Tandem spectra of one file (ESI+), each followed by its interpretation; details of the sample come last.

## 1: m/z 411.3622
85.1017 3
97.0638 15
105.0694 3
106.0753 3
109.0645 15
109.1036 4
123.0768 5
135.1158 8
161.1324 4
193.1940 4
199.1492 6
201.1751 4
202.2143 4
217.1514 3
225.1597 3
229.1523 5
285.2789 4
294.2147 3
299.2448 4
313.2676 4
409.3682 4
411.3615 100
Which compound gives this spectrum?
Best ion formula, uncertain: C29H47O+. A better scan would help confirm this. It comes off at 12.9 min.

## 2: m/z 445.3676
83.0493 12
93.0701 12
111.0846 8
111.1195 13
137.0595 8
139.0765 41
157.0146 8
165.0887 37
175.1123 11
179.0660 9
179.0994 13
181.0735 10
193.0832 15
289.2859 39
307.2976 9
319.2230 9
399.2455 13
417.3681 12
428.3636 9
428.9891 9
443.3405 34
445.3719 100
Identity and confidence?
Fragments with one fitting formula: 137.0595 C8H9O2+, 93.0701 C7H9+, 83.0493 C5H7O+. No confident formula. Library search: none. It comes off at 12.7 min.

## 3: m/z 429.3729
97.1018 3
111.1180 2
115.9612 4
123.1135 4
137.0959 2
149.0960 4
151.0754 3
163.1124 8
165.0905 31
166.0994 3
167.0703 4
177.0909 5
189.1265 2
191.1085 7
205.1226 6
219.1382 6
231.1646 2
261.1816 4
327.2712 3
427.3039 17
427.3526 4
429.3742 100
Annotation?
Fragments with one fitting formula: 167.0703 C9H11O3+, 151.0754 C9H11O2+, 149.0960 C10H13O+, 137.0959 C9H13O+. No confident formula. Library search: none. It comes off at 13.1 min.

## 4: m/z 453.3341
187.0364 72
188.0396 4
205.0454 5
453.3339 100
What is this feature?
Best ion formula, uncertain: C28H46NaO3+. Estimated probability 0.58. It comes off at 12.7 min.
Fragment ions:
- 453.3339 C28H46NaO3+ (precursor)
- 187.0364 C9H8NaO3+
Candidates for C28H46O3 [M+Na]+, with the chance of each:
- Cc1c(O)cc2c(c1C=O)OC(C)(CCCC(C)CCCC(C)CCCC(C)C)CC2: 11%
- Cc1cc(O)c(C=O)c2c1OC(C)(CCCC(C)CCCC(C)CCCC(C)C)CC2: 10%
- CC(=O)c1c(O)ccc2c1OC(C)(CCCC(C)CCCC(C)CCCC(C)C)CC2: 6%
- CC(=O)c1cc2c(cc1O)OC(C)(CCCC(C)CCCC(C)CCCC(C)C)CC2: 4%
- other: 69%

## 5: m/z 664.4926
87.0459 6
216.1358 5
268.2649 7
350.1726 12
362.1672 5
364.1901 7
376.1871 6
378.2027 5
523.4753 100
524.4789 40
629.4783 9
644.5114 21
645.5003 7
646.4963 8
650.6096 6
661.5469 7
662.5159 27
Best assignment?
Best ion formula, uncertain: C35H71NO8P+. A better scan would help confirm this. It comes off at 13.1 min.

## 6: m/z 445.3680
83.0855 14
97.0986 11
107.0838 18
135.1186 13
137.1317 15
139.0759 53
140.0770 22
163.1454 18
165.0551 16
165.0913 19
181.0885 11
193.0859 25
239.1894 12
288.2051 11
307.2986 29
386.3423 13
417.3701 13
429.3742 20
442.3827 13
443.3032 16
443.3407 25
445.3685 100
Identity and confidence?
Best ion formula, uncertain: C29H49O3+. A better scan would help confirm this. It comes off at 12.8 min.

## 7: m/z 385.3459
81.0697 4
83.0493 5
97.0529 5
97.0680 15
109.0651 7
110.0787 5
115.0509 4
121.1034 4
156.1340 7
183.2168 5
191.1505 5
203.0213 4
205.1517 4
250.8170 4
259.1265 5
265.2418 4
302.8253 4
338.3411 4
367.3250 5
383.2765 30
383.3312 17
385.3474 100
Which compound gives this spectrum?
Best ion formula, uncertain: C27H45O+. It comes off at 12.8 min.

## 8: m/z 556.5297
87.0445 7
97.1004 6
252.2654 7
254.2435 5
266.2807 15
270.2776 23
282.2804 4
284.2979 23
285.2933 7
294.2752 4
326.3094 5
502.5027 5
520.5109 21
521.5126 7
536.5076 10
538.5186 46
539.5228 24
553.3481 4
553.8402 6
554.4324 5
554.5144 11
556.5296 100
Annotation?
Likely formula C34H69NO4 ([M+H]+, ion C34H70NO4+). It comes off at 12.9 min.

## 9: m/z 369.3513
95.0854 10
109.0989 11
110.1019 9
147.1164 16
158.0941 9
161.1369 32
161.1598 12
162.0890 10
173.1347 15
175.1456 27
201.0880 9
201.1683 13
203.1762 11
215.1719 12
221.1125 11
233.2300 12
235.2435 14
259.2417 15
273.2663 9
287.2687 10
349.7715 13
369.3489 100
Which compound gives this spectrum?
Best ion formula, uncertain: C27H45+. It comes off at 13.2 min.

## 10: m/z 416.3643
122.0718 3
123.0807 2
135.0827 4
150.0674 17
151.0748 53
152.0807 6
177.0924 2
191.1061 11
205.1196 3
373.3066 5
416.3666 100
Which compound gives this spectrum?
Tentative formulas, best first: C24H51NO2P+ (54% of fragment height). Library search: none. It comes off at 13.0 min.

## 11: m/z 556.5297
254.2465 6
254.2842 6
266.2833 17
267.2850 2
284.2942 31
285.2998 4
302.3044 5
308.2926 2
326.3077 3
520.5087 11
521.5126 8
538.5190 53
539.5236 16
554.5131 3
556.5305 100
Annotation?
Likely the lipid Cer 34:0;O3 (C34H69NO4, [M+H]+). Estimated probability 0.86. It comes off at 13.0 min.
Fragment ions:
- 556.5305 C34H70NO4+ (precursor)
- 538.5190 C34H68NO3+ (loss of H2O)
- 520.5087 C34H66NO2+ (loss of 2 H2O)
- 302.3044 C18H40NO2+
- 284.2942 C18H38NO+
- 266.2833 C18H36N+
- 254.2842 C17H36N+
- 254.2465 C16H32NO+

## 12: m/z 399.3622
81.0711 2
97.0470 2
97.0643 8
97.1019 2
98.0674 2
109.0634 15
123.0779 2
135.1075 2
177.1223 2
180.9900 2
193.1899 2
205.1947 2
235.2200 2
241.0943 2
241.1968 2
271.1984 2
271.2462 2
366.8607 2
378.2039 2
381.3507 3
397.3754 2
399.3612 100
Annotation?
Best ion formula, uncertain: C28H47O+. It comes off at 13.1 min.

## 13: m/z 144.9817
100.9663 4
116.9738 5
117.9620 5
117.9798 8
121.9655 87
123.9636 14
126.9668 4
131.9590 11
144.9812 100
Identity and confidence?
Likely inorganic or metal-containing ion. Estimated probability 0.80. It comes off at 13.1 min.

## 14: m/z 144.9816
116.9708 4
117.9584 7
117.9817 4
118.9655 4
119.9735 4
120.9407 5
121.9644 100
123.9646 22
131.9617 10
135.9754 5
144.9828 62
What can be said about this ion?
Likely inorganic or metal-containing ion. Estimated probability 0.80. It comes off at 13.1 min.

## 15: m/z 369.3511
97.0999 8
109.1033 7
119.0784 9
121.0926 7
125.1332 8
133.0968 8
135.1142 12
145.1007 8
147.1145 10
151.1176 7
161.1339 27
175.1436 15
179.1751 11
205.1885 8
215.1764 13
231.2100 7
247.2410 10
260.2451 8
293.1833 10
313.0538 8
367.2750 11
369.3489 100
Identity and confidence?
Best ion formula, uncertain: C27H45+. A better scan would help confirm this. It comes off at 13.1 min.

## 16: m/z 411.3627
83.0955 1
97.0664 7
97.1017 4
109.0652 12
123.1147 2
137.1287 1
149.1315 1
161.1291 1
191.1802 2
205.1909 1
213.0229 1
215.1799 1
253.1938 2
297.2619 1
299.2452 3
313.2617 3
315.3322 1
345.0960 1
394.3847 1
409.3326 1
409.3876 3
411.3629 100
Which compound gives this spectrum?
Best ion formula, uncertain: C29H47O+. A better scan would help confirm this. It comes off at 12.9 min.

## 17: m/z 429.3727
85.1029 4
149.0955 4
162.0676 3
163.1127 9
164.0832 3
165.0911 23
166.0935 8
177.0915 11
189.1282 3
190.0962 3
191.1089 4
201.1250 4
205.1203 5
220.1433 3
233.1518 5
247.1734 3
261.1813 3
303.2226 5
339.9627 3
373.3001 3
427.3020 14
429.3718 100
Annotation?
Ion formula C29H49O2+; adduct and structure open. A better scan would help confirm this. It comes off at 13.0 min.

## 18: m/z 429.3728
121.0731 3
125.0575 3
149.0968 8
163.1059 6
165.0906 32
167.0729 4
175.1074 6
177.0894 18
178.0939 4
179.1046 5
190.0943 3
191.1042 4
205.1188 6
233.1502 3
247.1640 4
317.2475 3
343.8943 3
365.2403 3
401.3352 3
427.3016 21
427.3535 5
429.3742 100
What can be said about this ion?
No confident formula. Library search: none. It comes off at 13.1 min.

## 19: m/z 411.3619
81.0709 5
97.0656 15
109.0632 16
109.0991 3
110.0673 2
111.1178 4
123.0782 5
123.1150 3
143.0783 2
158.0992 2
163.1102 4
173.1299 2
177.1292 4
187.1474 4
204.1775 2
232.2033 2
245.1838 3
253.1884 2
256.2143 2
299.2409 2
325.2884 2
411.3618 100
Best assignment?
Best ion formula, uncertain: C29H47O+. A better scan would help confirm this. It comes off at 12.9 min.

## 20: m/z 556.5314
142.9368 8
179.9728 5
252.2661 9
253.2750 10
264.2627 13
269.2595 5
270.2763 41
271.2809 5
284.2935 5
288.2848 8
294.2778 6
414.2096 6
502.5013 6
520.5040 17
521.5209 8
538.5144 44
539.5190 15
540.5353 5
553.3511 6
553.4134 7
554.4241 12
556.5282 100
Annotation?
Ion formula C34H70NO4+; adduct and structure open. A better scan would help confirm this. It comes off at 12.8 min.

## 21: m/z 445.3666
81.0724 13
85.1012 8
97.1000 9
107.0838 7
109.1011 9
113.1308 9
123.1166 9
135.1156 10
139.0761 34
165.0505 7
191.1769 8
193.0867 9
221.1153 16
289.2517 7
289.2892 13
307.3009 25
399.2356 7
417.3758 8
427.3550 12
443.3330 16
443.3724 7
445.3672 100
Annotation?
Best ion formula, uncertain: C29H49O3+. It comes off at 12.8 min.

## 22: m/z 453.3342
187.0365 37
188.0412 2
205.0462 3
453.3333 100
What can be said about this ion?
Best ion formula, uncertain: C28H46NaO3+. Estimated probability 0.58. It comes off at 12.7 min.
Fragment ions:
- 453.3333 C28H46NaO3+ (precursor)
- 187.0365 C9H8NaO3+
Candidates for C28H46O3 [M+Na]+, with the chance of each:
- Cc1c(O)cc2c(c1C=O)OC(C)(CCCC(C)CCCC(C)CCCC(C)C)CC2: 11%
- Cc1cc(O)c(C=O)c2c1OC(C)(CCCC(C)CCCC(C)CCCC(C)C)CC2: 10%
- CC(=O)c1c(O)ccc2c1OC(C)(CCCC(C)CCCC(C)CCCC(C)C)CC2: 6%
- CC(=O)c1cc2c(cc1O)OC(C)(CCCC(C)CCCC(C)CCCC(C)C)CC2: 4%
- other: 69%

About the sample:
Organism or sample type: Mus musculus
MS platform: Bruker impact HD (Q-TOF)
Preparation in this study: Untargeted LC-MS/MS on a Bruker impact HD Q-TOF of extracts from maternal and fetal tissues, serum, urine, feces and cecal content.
Time: embryonic day 17.5
Material: feces
Data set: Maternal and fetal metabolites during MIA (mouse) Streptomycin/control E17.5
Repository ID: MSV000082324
